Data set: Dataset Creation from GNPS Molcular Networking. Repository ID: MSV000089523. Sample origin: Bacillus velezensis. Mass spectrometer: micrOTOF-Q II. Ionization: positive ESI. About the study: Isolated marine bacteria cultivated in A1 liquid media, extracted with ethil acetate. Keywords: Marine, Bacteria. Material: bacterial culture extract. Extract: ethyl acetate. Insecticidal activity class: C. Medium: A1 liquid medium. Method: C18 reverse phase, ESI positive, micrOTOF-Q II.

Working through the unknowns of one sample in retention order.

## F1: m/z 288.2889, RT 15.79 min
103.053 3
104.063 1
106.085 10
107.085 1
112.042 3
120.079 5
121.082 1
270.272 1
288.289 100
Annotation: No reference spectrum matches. Ranked ion formulas (unconfirmed): C17H38NO2+, score 0.55. Assuming C17H38NO2+: assigned ions: 107.085 C8H11+, 106.085 C4H12NO2+.

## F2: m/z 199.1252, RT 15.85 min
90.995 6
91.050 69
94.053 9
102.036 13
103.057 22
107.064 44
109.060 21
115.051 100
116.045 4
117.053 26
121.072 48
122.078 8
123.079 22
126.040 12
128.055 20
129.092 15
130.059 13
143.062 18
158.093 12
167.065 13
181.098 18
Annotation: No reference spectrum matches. Formula: undetermined. Losses from the precursor: C4H8 to 143.062.

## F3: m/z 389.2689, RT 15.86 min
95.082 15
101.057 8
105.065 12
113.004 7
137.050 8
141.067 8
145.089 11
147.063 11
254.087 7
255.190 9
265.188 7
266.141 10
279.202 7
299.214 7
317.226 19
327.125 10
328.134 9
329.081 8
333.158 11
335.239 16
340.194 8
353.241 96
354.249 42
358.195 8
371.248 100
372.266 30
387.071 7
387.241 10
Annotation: Tentative composition C24H37O4+. Some main peaks are unassigned, so the spectrum may be mixed.

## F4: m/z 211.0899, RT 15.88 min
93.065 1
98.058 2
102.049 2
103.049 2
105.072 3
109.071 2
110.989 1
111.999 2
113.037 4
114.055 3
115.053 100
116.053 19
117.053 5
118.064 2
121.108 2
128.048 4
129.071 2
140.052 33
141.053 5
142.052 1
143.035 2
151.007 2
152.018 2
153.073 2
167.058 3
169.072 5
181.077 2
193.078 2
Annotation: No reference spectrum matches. Ranked ion formulas (unconfirmed): C10H15N2OS+, score 0.85. If right, neutral C10H14N2OS, [M+H]+. Assuming C10H15N2OS+: assigned ions: 140.052 C7H10NS+, 116.053 C5H10NS+, 115.053 C9H7+, 113.037 C9H5+.

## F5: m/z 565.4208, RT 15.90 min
91.052 5 C7H7+
100.073 7
102.087 20
107.076 11
117.062 5
120.046 5
293.223 7
316.113 7
319.237 9 C19H31N2O2+
337.251 5 C19H33N2O3+
338.929 6
393.128 6
403.272 5
415.118 5
418.340 5
429.265 6
451.316 7
511.385 100 C32H51N2O3+ loss of 3 H2O
512.393 23 C29H54NO6+ loss of C3H3N
527.370 8
529.400 82 C32H53N2O4+ loss of 2 H2O
530.391 32
531.422 7
545.392 10
547.407 24 C32H55N2O5+ loss of H2O
548.411 21
563.335 9
565.418 49 C32H57N2O6+ (precursor)
Annotation: Tentative composition C32H57N2O6+.

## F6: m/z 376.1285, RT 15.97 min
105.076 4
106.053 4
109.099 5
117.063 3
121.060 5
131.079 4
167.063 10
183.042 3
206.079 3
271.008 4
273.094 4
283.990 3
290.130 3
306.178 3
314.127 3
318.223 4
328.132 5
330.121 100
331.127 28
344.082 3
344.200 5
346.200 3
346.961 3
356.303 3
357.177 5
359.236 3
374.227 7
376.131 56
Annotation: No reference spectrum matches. Formula: undetermined. Losses from the precursor: CH2O2 to 330.121.

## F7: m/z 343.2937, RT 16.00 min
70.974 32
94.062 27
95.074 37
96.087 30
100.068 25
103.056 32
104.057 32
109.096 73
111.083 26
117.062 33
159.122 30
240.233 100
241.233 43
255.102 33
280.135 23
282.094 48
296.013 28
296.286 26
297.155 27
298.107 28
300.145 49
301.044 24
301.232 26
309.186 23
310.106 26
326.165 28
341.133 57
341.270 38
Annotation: Tentative composition C19H39N2O3+. This scan alone may not settle the call. Some main peaks are unassigned, so the spectrum may be mixed.

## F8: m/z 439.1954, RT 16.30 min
100.073 1
107.084 2
167.058 2
185.070 1
232.983 1
262.126 2
263.138 1
279.086 2
280.144 100 C17H18N3O+
281.143 22
291.176 1
308.140 24 C18H18N3O2+
309.141 6
324.080 2
327.158 2
362.286 2
367.209 2
375.245 1
378.161 1
378.312 23
379.310 7
385.276 2
403.234 3
405.303 2
419.327 2
420.217 1
423.275 1
437.314 2
Annotation: Ion C23H27N4O5+, likely [M+H]+ of C23H26N4O5; structure open. Likely class: Carboxylic acids and derivatives.

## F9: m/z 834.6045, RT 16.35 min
300.096 3
320.243 3
321.287 3
337.249 4
338.252 6 C16H36NO6+
355.261 68 C24H35O2+
356.263 37
357.280 4
373.273 100 C24H37O3+
374.278 65
375.277 16
379.148 3
391.281 13 C24H39O4+
392.279 4 C23H38NO4+
412.194 4
426.320 47 C24H44NO5+
427.325 47
428.250 6 C18H38NO10+
430.258 5
431.266 13
432.271 3
511.368 4
799.570 5 C48H79O9+ loss of H2O + NH3
800.569 10 C47H78NO9+ loss of CH6O
801.568 4
817.585 20 C48H81O10+ loss of NH3
818.587 45
819.583 21
Annotation: Tentative composition C48H84NO10+.

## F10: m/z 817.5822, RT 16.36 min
119.114 3
261.187 3
273.106 3
280.146 5
281.279 3
286.177 3
309.207 4
314.117 4
325.153 3
326.086 3
355.269 16
356.262 19
361.256 3
373.273 100 C24H37O3+
374.273 54
375.291 10 C24H39O3+
376.269 9
391.284 4 C24H39O4+
410.279 4
411.221 4
412.153 4
412.267 6
413.168 5 C27H25O4+
426.317 4
437.240 3
736.489 4
781.540 4
800.591 3
Annotation: Tentative composition C48H81O10+.

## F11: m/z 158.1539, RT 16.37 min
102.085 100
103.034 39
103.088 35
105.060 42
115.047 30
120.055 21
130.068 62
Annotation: Tentative composition C9H20NO+. Some main peaks are unassigned, so the spectrum may be mixed.

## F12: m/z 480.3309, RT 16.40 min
91.049 2
95.088 3
105.065 6
106.048 5 C3H8NO3+
107.082 8
109.098 3
119.082 3
268.158 1
297.223 2
321.262 7 C17H37O5+
322.262 2
338.258 2
339.265 19 C24H35O+
340.272 7
341.266 1
342.154 1
347.210 1
388.049 2
426.291 2
429.266 2
444.097 1
444.310 100 C27H42NO4+ loss of 2 H2O
445.308 26
446.306 5
461.252 2
462.315 8 C27H44NO5+ loss of H2O
464.306 1
478.260 3
Annotation: [M+H]+ of C27H45NO6; probably Ser-DCA, CC(CCC(=O)NC(CO)C(=O)O)C1CCC2C3CCC4CC(O)CCC4(C)C3CC(O)C12C or a near isomer.
Chance of each structure for C27H45NO6 [M+H]+: 0.18 Ser-DCA, CC(CCC(=O)NC(CO)C(=O)O)C1CCC2C3CCC4CC(O)CCC4(C)C3CC(O)C12C; 0.82 something else

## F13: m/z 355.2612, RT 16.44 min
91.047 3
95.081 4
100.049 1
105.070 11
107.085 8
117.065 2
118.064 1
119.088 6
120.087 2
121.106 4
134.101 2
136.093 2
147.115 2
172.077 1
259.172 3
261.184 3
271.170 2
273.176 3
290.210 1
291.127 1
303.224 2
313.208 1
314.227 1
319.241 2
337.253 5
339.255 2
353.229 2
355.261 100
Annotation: Tentative composition C24H35O2+. Possibly formed in the source.

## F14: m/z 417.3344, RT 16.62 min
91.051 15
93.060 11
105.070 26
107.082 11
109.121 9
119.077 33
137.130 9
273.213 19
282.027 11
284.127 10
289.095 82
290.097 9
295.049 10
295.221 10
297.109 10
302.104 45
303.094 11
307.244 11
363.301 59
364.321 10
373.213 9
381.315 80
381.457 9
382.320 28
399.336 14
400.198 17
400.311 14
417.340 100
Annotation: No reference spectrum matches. Formula: undetermined. Losses from the precursor: 2 H2O to 381.315, 3 H2O to 363.301.

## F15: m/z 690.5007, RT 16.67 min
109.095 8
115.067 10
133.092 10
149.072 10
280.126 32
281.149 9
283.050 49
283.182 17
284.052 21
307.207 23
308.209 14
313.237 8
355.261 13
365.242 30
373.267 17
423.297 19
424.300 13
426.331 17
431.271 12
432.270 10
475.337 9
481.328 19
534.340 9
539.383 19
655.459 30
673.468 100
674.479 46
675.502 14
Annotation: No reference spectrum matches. Ranked ion formulas (unconfirmed): C37H73NO8P+, score 0.08. Losses from the precursor: NH3 to 673.468, H2O + NH3 to 655.459.

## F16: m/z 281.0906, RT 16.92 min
98.064 3
105.080 4
109.119 3
113.024 3 C5H5O3+
115.056 2
116.054 3
117.047 3
125.061 3
131.042 3
140.047 31
141.046 4
158.059 4 C10H8NO+
167.058 35 C11H7N2+
168.065 4
170.088 3
171.077 3
185.076 11
186.080 3
211.163 3
224.008 3
249.065 42 C15H9N2O2+ loss of CH4O
250.073 12
251.085 3
265.074 3
265.180 3
279.081 3
279.149 3
281.089 100 C16H13N2O3+ (precursor)
Annotation: Tentatively methyl (E)-4-oxo-4-(9H-pyrido[3,4-b]indol-1-yl)but-2-enoate, COC(=O)C=CC(=O)c1nccc2c1[nH]c1ccccc12 (C16H12N2O3, [M+H]+).
Chance of each structure for C16H12N2O3 [M+H]+: 0.68 methyl (E)-4-oxo-4-(9H-pyrido[3,4-b]indol-1-yl)but-2-enoate, COC(=O)C=CC(=O)c1nccc2c1[nH]c1ccccc12; 0.32 something else

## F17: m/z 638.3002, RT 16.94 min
113.023 8 C5H5O3+
155.107 8 C9H15O2+
259.112 11 C19H15O+
277.132 16
320.082 7 C8H18NO12+
325.113 10 C12H21O10+
327.138 11 C23H19O2+
336.119 8 C20H18NO4+
345.151 100 C16H25O8+
346.156 27
349.196 9
363.161 11 C16H27O9+
373.151 9 C17H25O9+
385.157 7
427.224 10
431.188 46 C20H31O10+
432.192 18
449.195 39 C20H33O11+
450.204 13
457.315 9 C25H45O7+
509.332 7
517.228 25 C24H37O12+
518.215 14
535.232 28 C24H39O13+
566.319 7 C26H48NO12+ loss of C2O3
601.219 7
603.287 8
638.305 16 C28H48NO15+ (precursor)
Annotation: Tentatively CC(O)CC(=O)OC(C)CC(=O)OC(C)CC(=O)OC(C)CC(=O)OC(C)CC(=O)OC(C)CC(=O)OC(C)CC(=O)O (C28H44O15, [M+NH4]+). This scan alone may not settle the call.
Chance of each structure for C28H44O15 [M+NH4]+: 0.57 CC(O)CC(=O)OC(C)CC(=O)OC(C)CC(=O)OC(C)CC(=O)OC(C)CC(=O)OC(C)CC(=O)OC(C)CC(=O)O; 0.43 something else

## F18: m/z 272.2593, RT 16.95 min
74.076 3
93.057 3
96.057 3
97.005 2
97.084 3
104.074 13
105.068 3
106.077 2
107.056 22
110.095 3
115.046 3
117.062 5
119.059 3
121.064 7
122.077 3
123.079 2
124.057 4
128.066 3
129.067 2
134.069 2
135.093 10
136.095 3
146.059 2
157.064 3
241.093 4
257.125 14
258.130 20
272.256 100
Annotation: Tentative composition C16H34NO2+.

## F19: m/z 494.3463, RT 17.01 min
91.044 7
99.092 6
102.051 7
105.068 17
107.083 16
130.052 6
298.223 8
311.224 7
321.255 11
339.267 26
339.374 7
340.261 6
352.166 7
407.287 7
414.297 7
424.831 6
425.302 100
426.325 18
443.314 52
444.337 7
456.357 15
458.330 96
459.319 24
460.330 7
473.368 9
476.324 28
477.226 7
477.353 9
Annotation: Tentative composition C28H48NO6+.
